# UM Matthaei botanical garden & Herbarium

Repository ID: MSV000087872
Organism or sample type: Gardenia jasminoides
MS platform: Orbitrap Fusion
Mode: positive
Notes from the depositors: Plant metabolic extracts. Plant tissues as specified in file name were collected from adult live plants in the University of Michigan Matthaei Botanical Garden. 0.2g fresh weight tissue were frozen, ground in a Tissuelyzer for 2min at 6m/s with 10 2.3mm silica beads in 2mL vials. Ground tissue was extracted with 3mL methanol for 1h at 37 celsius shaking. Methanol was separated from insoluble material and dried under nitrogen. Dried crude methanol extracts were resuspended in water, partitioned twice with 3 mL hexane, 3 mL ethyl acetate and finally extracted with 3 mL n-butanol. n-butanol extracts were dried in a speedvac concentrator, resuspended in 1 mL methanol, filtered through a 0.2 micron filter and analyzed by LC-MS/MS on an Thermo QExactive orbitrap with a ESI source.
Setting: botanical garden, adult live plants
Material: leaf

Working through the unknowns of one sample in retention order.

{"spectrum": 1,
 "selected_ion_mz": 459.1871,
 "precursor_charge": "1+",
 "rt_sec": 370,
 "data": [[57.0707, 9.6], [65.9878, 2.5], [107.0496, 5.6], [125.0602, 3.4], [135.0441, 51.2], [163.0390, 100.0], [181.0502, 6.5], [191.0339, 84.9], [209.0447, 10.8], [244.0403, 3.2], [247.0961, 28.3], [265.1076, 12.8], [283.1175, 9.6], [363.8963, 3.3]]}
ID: Likely formula C21H30O11 ([M+H]+, ion C21H31O11+). Estimated probability 0.70.
Assigned peaks: 283.1175: C14H19O6+; 265.1076: C14H17O5+; 247.0961: C14H15O4+; 209.0447: C10H9O5+; 191.0339: C10H7O4+; 181.0502: C9H9O4+; 163.0390: C9H7O3+; 135.0441: C8H7O2+; 107.0496: C7H7O+; 57.0707: C4H9+

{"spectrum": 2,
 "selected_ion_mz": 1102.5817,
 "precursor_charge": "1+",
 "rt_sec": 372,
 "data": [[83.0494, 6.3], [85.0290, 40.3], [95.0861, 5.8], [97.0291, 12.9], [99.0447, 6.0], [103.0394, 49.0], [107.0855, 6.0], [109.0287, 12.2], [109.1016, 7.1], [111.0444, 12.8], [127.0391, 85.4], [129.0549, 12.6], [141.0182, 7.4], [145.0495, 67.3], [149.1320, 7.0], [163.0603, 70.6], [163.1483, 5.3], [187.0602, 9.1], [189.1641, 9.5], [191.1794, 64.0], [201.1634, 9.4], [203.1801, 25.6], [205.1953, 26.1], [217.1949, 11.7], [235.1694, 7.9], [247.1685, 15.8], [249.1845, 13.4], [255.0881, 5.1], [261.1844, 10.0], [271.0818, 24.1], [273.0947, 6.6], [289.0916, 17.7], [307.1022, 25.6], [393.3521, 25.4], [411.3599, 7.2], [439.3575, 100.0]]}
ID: Likely formula C54H84O22 ([M+NH4]+, ion C54H88NO22+). Estimated probability 0.81.
Assigned peaks: 439.3575: C30H47O2+; 393.3521: C29H45+; 307.1022: C12H19O9+; 289.0916: C12H17O8+; 271.0818: C12H15O7+; 261.1844: C17H25O2+; 249.1845: C16H25O2+; 247.1685: C16H23O2+; 235.1694: C15H23O2+; 217.1949: C16H25+; 205.1953: C15H25+; 203.1801: C15H23+; 201.1634: C15H21+; 191.1794: C14H23+; 189.1641: C14H21+; 187.0602: C8H11O5+; 163.1483: C12H19+; 163.0603: C6H11O5+; 149.1320: C11H17+; 145.0495: C6H9O4+; 141.0182: C6H5O4+; 129.0549: C6H9O3+; 127.0391: C6H7O3+; 111.0444: C6H7O2+; 109.1016: C8H13+; 109.0287: C6H5O2+; 107.0855: C8H11+; 103.0394: C4H7O3+; 99.0447: C5H7O2+; 97.0291: C5H5O2+; 95.0861: C7H11+; 85.0290: C4H5O2+; 83.0494: C5H7O+
Ranked candidates for C54H84O22 [M+NH4]+: CC1=C(O)C(=O)CC(OC2CC(C)(C)CC3C4=CCC5C6(C)CCC(OC7OC(C(=O)O)C(O)C(O)C7OC7OC(CO)C(O)C(O)C7OC7OC(CO)C(O)C(O)C7O)C(C)(CO)C6CCC5(C)C4(C)CCC23C)O1 (21%); ciwujianoside D2, C=C1CCC2(C(=O)OC3OC(COC4OC(COC(C)=O)C(OC5OC(C)C(O)C(O)C5O)C(O)C4O)C(O)C(O)C3O)CCC3(C)C(=CCC4C5(C)CCC(OC6OCC(O)C(O)C6O)C(C)(C)C5CCC43C)C2C1 (9%); CC=C(C)C(=O)OC1C(OC(C)=O)C2(CO)C(O)CC3(C)C(=CCC4C5(C)CCC(OC6OC(C(=O)O)C(OC7OC(CO)C(O)C(O)C7O)C(O)C6OC6OCC(O)C(O)C6O)C(C)(C)C5CCC43C)C2CC1(C)C (9%); CC(=O)OCC12C(OC(C)=O)CC(C)(C)CC1C1=CCC3C4(C)CCC(OC5OC(C(=O)O)C(O)C(O)C5OC5OC(CO)C(O)C(O)C5OC5OC(C)C(O)C(O)C5O)C(C)(C)C4CCC3(C)C1(C)CC2OC(C)=O (4%); Aesculioside IIj, CC=C(C)C(=O)OC1C(OC(C)=O)C2(CO)C(O)CC3(C)C(=CCC4C5(C)CCC(OC6OC(C(=O)O)C(O)C(OC7OC(CO)C(O)C7O)C6OC6OC(CO)C(O)C(O)C6O)C(C)(C)C5CCC43C)C2CC1(C)C (4%); none of these (53%)

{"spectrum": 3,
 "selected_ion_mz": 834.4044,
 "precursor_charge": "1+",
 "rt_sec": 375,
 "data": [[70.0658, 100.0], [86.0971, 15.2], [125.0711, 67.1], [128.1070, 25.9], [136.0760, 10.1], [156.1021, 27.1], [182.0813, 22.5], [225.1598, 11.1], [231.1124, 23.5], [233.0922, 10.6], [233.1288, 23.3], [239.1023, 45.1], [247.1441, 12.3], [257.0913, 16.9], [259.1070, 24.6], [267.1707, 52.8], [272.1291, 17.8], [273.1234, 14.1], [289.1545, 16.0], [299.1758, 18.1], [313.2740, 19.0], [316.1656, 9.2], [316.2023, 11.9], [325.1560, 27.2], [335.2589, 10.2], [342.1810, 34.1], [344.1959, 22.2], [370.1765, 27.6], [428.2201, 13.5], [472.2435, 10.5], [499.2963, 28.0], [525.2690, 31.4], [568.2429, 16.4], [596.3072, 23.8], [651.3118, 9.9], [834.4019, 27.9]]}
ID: Small ions: 156.1021 C8H14NO2+, 136.0760 C8H10NO+, 128.1070 C7H14NO+, 125.0711 C6H9N2O+.

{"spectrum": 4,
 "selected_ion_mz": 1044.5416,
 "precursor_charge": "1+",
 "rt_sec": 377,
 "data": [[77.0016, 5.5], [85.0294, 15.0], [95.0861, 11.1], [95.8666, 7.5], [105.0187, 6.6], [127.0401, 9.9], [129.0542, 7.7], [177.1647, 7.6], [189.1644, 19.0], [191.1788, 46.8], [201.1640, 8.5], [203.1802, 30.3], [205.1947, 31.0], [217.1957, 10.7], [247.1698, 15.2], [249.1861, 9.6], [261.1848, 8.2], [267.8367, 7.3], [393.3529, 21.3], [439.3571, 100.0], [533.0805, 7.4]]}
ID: Likely formula C51H78O21 ([M+NH4]+, ion C51H82NO21+). Estimated probability 0.76.
Assigned peaks: 439.3571: C30H47O2+; 393.3529: C29H45+; 261.1848: C17H25O2+; 247.1698: C16H23O2+; 217.1957: C16H25+; 205.1947: C15H25+; 203.1802: C15H23+; 201.1640: C15H21+; 191.1788: C14H23+; 189.1644: C14H21+; 177.1647: C13H21+; 129.0542: C6H9O3+; 105.0187: C3H5O4+; 95.0861: C7H11+; 85.0294: C4H5O2+

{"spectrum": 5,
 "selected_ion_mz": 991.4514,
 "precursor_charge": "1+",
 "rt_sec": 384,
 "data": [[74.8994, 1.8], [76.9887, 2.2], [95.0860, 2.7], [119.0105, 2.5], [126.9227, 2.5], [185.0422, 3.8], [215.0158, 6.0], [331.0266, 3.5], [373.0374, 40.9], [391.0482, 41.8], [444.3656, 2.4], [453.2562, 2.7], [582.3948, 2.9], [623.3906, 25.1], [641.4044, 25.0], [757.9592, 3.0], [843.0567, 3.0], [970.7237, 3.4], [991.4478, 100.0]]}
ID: Tentatively COC1(C(=O)O)OC2C(C(=O)O)OC(OC3CCC4(C)C(CCC5(C)C4CC=C4C6CC(C)(C)CCC6(C(=O)OC6OC(CO)C(O)C(O)C6O)CCC45C)C3(C)C)C(O)C2OC1OCC(=O)O or a related isomer (C48H72O20, [M+Na]+). Class: Prenol lipids. Estimated probability 0.51.
Assigned peaks: 991.4478: precursor; 623.3906: C36H56NaO7+; 391.0482: C12H16NaO13+; 373.0374: C12H14NaO12+; 331.0266: C10H12NaO11+; 215.0158: C6H8NaO7+; 185.0422: C6H10NaO5+; 119.0105: C5H4NaO2+; 95.0860: C7H11+

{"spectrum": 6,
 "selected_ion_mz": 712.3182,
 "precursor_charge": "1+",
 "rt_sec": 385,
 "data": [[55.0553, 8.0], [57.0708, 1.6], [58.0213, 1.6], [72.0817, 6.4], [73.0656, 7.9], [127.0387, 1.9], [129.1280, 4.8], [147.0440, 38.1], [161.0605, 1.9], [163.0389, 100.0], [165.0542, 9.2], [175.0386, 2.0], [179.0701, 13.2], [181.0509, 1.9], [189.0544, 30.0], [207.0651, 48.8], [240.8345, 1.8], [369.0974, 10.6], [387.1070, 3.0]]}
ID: Formula candidates: C34H50NO15+ (score 0.78, explains 75%). Under C34H50NO15+: fragment formulas: 369.0974 C20H17O7+, 207.0651 C11H11O4+, 189.0544 C11H9O3+, 179.0701 C10H11O3+, 165.0542 C9H9O3+, 163.0389 C9H7O3+, 147.0440 C9H7O2+, 129.1280 C8H17O+, 73.0656 C4H9O+.

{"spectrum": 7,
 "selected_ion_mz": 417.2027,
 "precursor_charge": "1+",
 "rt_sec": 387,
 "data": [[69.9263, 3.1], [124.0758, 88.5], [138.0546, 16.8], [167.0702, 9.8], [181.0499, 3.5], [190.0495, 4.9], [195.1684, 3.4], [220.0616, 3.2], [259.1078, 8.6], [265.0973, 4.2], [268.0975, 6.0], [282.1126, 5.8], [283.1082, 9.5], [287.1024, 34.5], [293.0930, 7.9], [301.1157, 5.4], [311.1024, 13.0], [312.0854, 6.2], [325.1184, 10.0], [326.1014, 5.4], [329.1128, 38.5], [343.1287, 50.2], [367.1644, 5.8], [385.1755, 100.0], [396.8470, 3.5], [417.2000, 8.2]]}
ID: Likely formula C22H28N2O6 ([M+H]+, ion C22H29N2O6+). Estimated probability 0.76.
Assigned peaks: 417.2000: precursor; 385.1755: C21H25N2O5+ (loss of CH4O); 367.1644: C21H23N2O4+ (loss of CH6O2); 343.1287: C18H19N2O5+ (loss of C4H10O); 329.1128: C17H17N2O5+ (loss of C5H12O); 287.1024: C15H15N2O4+; 283.1082: C16H15N2O3+; 282.1126: C17H16NO3+; 268.0975: C16H14NO3+; 259.1078: C14H15N2O3+; 190.0495: C10H8NO3+; 167.0702: C9H11O3+; 138.0546: C7H8NO2+; 124.0758: C7H10NO+

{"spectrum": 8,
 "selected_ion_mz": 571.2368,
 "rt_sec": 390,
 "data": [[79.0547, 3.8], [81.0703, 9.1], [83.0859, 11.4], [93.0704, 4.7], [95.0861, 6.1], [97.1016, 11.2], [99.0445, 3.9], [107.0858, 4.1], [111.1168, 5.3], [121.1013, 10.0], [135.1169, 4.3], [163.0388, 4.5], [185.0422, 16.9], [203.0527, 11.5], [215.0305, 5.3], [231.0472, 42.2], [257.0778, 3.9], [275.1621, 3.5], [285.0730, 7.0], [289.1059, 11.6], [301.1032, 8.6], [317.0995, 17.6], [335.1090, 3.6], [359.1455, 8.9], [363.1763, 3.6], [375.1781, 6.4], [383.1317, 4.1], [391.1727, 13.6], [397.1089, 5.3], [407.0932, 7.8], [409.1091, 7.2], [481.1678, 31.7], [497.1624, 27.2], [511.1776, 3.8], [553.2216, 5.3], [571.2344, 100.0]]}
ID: Ion formula probably C25H40NaO13+. Estimated probability 0.57.
Assigned peaks: 571.2344: precursor; 511.1776: C22H32NaO12+ (loss of C3H8O); 497.1624: C21H30NaO12+ (loss of C4H10O); 481.1678: C21H30NaO11+ (loss of C4H10O2); 391.1727: C19H28NaO7+; 383.1317: C16H24NaO9+; 375.1781: C19H28NaO6+; 359.1455: C18H24NaO6+; 317.0995: C15H18NaO6+; 275.1621: C15H24NaO3+; 257.0778: C13H14NaO4+; 231.0472: C7H12NaO7+; 203.0527: C6H12NaO6+; 185.0422: C6H10NaO5+; 163.0388: C9H7O3+; 135.1169: C10H15+; 121.1013: C9H13+; 111.1168: C8H15+; 107.0858: C8H11+; 99.0445: C5H7O2+; 97.1016: C7H13+; 95.0861: C7H11+; 93.0704: C7H9+; 83.0859: C6H11+; 81.0703: C6H9+; 79.0547: C6H7+

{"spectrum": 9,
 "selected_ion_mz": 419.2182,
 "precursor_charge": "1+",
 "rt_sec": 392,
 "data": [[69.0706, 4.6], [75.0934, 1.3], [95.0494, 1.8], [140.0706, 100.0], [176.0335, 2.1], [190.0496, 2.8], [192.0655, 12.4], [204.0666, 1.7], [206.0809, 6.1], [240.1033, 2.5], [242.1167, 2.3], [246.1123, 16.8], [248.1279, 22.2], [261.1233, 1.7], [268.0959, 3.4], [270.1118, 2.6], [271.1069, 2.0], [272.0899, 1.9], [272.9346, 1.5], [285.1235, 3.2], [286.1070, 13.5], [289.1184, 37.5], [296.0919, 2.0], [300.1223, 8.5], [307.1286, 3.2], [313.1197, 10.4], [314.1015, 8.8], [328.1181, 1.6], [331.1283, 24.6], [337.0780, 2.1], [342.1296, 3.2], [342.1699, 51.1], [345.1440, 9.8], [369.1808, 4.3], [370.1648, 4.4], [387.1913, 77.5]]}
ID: Likely formula C22H30N2O6 ([M+H]+, ion C22H31N2O6+). Estimated probability 0.80.
Assigned peaks: 387.1913: C21H27N2O5+ (loss of CH4O); 370.1648: C21H24NO5+ (loss of CH7NO); 369.1808: C21H25N2O4+ (loss of CH6O2); 345.1440: C18H21N2O5+ (loss of C4H10O); 342.1699: C20H24NO4+ (loss of C2H7NO2); 331.1283: C17H19N2O5+ (loss of C5H12O); 300.1223: C17H18NO4+; 289.1184: C15H17N2O4+; 286.1070: C16H16NO4+; 248.1279: C14H18NO3+; 246.1123: C14H16NO3+; 206.0809: C11H12NO3+; 192.0655: C10H10NO3+; 140.0706: C7H10NO2+; 69.0706: C5H9+

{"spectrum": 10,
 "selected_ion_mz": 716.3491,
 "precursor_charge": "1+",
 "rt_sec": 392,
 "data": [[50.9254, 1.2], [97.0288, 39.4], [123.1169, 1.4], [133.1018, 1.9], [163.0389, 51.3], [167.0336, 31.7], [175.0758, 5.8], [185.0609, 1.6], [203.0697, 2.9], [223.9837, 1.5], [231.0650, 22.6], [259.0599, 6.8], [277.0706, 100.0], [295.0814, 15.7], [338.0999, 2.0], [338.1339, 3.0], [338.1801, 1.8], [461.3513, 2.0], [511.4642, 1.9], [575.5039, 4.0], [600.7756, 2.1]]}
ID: Formula candidates: C34H54NO15+ (score 0.77, explains 85%). Top candidate: [M+NH4]+ of C34H50O15. Under C34H54NO15+: assigned ions: 295.0814 C14H15O7+, 277.0706 C14H13O6+, 259.0599 C14H11O5+, 231.0650 C13H11O4+, 175.0758 C11H11O2+, 167.0336 C8H7O4+, 163.0389 C9H7O3+, 97.0288 C5H5O2+.

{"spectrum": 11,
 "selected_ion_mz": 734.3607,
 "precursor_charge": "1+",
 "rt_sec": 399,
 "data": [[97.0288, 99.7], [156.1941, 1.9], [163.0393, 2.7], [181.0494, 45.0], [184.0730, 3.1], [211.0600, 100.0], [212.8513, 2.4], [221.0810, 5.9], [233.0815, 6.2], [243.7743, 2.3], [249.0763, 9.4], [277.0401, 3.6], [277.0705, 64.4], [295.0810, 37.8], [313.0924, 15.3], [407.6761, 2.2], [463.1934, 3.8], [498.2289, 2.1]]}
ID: Likely formula C34H52O16 ([M+NH4]+, ion C34H56NO16+). Estimated probability 0.78.
Assigned peaks: 313.0924: C14H17O8+; 295.0810: C14H15O7+; 277.0705: C14H13O6+; 249.0763: C13H13O5+; 233.0815: C13H13O4+; 221.0810: C12H13O4+; 211.0600: C10H11O5+; 181.0494: C9H9O4+; 97.0288: C5H5O2+

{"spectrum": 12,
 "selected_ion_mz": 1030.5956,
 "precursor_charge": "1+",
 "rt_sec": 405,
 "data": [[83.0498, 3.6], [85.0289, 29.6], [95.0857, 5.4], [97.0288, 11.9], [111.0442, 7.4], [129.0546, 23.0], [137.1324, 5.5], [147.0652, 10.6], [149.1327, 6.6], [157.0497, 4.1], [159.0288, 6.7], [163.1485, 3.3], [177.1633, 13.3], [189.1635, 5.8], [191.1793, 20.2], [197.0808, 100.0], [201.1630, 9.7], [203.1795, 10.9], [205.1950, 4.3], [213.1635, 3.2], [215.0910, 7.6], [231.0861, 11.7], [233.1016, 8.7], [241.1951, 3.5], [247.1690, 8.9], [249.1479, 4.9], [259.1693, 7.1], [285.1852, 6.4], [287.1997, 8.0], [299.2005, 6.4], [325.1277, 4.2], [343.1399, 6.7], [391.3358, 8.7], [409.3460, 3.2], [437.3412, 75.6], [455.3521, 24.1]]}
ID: Likely formula C52H84O19 ([M+NH4]+, ion C52H88NO19+). Estimated probability 0.75.
Assigned peaks: 455.3521: C30H47O3+; 437.3412: C30H45O2+; 391.3358: C29H43+; 343.1399: C16H23O8+; 325.1277: C16H21O7+; 299.2005: C20H27O2+; 287.1997: C19H27O2+; 285.1852: C19H25O2+; 259.1693: C17H23O2+; 249.1479: C15H21O3+; 247.1690: C16H23O2+; 233.1016: C10H17O6+; 231.0861: C10H15O6+; 215.0910: C10H15O5+; 205.1950: C15H25+; 203.1795: C15H23+; 201.1630: C15H21+; 197.0808: C10H13O4+; 191.1793: C14H23+; 189.1635: C14H21+; 177.1633: C13H21+; 159.0288: C6H7O5+; 157.0497: C7H9O4+; 149.1327: C11H17+; 147.0652: C6H11O4+; 137.1324: C10H17+; 129.0546: C6H9O3+; 111.0442: C6H7O2+; 97.0288: C5H5O2+; 95.0857: C7H11+; 85.0289: C4H5O2+

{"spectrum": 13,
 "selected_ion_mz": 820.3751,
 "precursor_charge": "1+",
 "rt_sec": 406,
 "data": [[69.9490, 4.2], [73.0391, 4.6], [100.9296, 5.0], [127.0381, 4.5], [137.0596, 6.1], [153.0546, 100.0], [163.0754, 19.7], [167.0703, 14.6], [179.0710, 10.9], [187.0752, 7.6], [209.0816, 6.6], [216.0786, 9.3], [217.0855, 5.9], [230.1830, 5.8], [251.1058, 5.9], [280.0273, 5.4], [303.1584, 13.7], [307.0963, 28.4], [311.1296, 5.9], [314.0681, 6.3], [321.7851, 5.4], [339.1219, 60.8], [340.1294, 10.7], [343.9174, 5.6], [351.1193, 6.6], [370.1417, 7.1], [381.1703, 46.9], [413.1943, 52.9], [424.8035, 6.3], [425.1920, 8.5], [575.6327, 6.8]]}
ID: Ion formula probably C41H58NO16+. Estimated probability 0.56.
Assigned peaks: 381.1703: C23H25O5+; 339.1219: C20H19O5+; 307.0963: C19H15O4+; 303.1584: C18H23O4+; 251.1058: C17H15O2+; 217.0855: C13H13O3+; 209.0816: C11H13O4+; 187.0752: C12H11O2+; 179.0710: C10H11O3+; 167.0703: C9H11O3+; 163.0754: C10H11O2+; 153.0546: C8H9O3+; 137.0596: C8H9O2+; 127.0381: C6H7O3+

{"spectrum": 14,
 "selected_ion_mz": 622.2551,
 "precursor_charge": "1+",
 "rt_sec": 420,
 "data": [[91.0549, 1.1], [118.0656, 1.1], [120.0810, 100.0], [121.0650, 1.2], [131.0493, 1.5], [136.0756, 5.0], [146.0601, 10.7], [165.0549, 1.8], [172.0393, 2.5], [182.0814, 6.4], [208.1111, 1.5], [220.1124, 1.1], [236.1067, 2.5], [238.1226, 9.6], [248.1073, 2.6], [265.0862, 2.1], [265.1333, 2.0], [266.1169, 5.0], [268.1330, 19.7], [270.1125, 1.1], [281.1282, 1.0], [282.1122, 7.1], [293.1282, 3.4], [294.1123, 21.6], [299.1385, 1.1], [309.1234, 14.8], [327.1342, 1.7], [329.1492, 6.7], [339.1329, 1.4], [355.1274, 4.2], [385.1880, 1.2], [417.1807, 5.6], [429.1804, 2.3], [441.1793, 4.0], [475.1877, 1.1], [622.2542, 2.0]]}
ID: Formula candidates: C36H36N3O7+ (score 0.21, explains 96%). Small ions: 120.0810 C8H10N+. Often a marker: 120.0810 (phenylalanine immonium); isomers are possible.

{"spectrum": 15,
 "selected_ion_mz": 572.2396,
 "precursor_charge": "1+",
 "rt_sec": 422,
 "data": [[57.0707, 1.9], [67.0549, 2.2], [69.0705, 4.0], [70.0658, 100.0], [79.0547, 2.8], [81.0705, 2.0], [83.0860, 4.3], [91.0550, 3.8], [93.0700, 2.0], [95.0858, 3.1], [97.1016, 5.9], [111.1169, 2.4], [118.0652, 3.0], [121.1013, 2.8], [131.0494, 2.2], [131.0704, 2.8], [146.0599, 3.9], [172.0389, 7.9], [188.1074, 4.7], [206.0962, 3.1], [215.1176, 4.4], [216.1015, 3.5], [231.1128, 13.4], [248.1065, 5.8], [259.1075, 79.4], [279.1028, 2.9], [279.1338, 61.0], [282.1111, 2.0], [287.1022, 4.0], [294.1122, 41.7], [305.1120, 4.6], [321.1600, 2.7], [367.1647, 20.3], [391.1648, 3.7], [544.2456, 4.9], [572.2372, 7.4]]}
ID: Likely formula C32H33N3O7 ([M+H]+, ion C32H34N3O7+). Estimated probability 0.75.
Assigned peaks: 572.2372: precursor; 544.2456: C31H34N3O6+ (loss of CO); 367.1647: C21H23N2O4+; 294.1122: C18H16NO3+; 279.1338: C14H19N2O4+; 259.1075: C14H15N2O3+; 248.1065: C17H14NO+; 231.1128: C13H15N2O2+; 215.1176: C13H15N2O+; 188.1074: C12H14NO+; 172.0389: C10H6NO2+; 97.1016: C7H13+; 83.0860: C6H11+; 70.0658: C4H8N+

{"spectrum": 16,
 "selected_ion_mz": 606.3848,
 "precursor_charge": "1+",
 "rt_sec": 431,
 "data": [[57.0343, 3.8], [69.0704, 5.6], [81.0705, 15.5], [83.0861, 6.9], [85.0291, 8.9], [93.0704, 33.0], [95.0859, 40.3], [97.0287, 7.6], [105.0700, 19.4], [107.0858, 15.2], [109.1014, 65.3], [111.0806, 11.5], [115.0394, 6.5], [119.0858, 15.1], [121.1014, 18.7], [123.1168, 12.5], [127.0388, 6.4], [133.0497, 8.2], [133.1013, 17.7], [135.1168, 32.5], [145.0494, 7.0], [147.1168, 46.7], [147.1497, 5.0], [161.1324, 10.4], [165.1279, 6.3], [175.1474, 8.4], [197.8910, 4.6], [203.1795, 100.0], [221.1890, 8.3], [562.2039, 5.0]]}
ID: Ion formula probably C30H56NO11+. Estimated probability 0.51.
Assigned peaks: 203.1795: C15H23+; 175.1474: C13H19+; 165.1279: C11H17O+; 161.1324: C12H17+; 147.1168: C11H15+; 145.0494: C6H9O4+; 135.1168: C10H15+; 133.1013: C10H13+; 133.0497: C5H9O4+; 127.0388: C6H7O3+; 123.1168: C9H15+; 121.1014: C9H13+; 119.0858: C9H11+; 115.0394: C5H7O3+; 111.0806: C7H11O+; 109.1014: C8H13+; 107.0858: C8H11+; 105.0700: C8H9+; 97.0287: C5H5O2+; 95.0859: C7H11+; 93.0704: C7H9+; 85.0291: C4H5O2+; 83.0861: C6H11+; 81.0705: C6H9+; 69.0704: C5H9+

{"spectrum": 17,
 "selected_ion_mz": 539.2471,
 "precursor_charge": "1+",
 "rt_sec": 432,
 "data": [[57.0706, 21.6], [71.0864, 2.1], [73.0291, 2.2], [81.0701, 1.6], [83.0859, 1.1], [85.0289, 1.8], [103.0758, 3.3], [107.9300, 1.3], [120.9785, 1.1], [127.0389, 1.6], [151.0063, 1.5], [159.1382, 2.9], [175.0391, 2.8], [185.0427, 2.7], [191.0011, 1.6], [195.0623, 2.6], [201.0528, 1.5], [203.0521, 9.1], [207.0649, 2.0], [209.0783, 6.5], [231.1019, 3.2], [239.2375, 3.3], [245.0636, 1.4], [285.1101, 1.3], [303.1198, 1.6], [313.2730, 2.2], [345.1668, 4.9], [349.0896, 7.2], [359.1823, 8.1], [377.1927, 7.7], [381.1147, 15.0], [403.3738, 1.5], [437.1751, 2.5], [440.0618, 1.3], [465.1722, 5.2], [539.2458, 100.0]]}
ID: Ion formula probably C25H40NaO11+. Estimated probability 0.71.
Assigned peaks: 539.2458: precursor; 465.1722: C21H30NaO10+ (loss of C4H10O); 381.1147: C16H22NaO9+; 377.1927: C19H30NaO6+; 359.1823: C19H28NaO5+; 349.0896: C15H18NaO8+; 345.1668: C18H26NaO5+; 313.2730: C19H37O3+; 303.1198: C15H20NaO5+; 285.1101: C15H18NaO4+; 245.0636: C8H14NaO7+; 239.2375: C16H31O+; 231.1019: C14H15O3+; 209.0783: C9H14NaO4+; 207.0649: C11H11O4+; 203.0521: C6H12NaO6+; 201.0528: C10H10NaO3+; 195.0623: C8H12NaO4+; 185.0427: C6H10NaO5+; 175.0391: C10H7O3+; 159.1382: C9H19O2+; 127.0389: C6H7O3+; 103.0758: C5H11O2+; 85.0289: C4H5O2+; 83.0859: C6H11+; 81.0701: C6H9+; 73.0291: C3H5O2+; 71.0864: C5H11+; 57.0706: C4H9+
